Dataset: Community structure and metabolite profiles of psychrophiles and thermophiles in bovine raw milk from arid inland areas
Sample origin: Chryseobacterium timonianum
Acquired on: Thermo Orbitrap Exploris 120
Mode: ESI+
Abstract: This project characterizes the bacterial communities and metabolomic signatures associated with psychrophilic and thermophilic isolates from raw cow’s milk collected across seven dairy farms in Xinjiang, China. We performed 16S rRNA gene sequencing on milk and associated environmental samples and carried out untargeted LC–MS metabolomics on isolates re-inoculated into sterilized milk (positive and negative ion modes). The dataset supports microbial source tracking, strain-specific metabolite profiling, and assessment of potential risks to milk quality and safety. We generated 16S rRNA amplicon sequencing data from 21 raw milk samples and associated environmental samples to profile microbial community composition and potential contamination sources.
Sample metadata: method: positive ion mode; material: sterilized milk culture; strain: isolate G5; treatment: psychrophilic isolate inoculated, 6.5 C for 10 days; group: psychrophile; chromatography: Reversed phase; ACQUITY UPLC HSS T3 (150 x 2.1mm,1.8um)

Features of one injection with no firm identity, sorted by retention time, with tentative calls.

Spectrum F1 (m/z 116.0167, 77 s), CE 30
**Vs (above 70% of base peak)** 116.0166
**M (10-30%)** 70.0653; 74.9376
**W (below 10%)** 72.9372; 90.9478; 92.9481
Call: Likely inorganic or metal-containing ion. (p = 0.80) The spectrum may be mixed.

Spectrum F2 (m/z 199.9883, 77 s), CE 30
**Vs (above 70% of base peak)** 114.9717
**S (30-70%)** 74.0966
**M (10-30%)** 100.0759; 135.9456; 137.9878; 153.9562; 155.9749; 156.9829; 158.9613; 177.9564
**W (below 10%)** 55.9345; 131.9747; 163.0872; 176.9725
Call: Likely inorganic or metal-containing ion. (p = 0.80)

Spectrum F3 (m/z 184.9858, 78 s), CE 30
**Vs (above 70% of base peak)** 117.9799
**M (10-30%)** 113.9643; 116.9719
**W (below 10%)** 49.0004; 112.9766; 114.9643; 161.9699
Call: Likely inorganic or metal-containing ion. (p = 0.80)

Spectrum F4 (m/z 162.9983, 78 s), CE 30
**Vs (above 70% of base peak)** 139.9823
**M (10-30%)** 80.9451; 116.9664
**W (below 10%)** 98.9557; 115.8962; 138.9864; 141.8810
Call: Likely inorganic or metal-containing ion. (p = 0.80)

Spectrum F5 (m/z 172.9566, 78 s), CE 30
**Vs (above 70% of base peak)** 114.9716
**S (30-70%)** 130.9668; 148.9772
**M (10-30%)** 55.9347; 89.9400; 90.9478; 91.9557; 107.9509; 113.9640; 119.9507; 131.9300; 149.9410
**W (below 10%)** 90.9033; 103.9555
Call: Likely inorganic or metal-containing ion. (p = 0.80) The spectrum may be mixed.

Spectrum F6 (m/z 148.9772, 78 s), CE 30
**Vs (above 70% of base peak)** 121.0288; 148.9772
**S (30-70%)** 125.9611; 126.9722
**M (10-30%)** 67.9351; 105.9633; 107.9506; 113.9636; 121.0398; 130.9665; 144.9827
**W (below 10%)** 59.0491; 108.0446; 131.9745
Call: Likely inorganic or metal-containing ion. This scan alone may not settle the call. (p = 0.78)

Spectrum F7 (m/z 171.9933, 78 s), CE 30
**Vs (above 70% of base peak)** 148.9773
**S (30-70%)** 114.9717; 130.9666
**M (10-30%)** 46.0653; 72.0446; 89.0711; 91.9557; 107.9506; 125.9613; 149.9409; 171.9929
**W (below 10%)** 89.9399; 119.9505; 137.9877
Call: Likely inorganic or metal-containing ion. (p = 0.80)

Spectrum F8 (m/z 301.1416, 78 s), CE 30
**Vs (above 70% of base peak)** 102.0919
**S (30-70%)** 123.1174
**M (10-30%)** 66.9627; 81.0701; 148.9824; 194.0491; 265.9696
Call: Ion formula C16H22NaO4+; adduct and structure open. This ion alone may not settle the call. Much of the strong signal is not assigned to this ion.
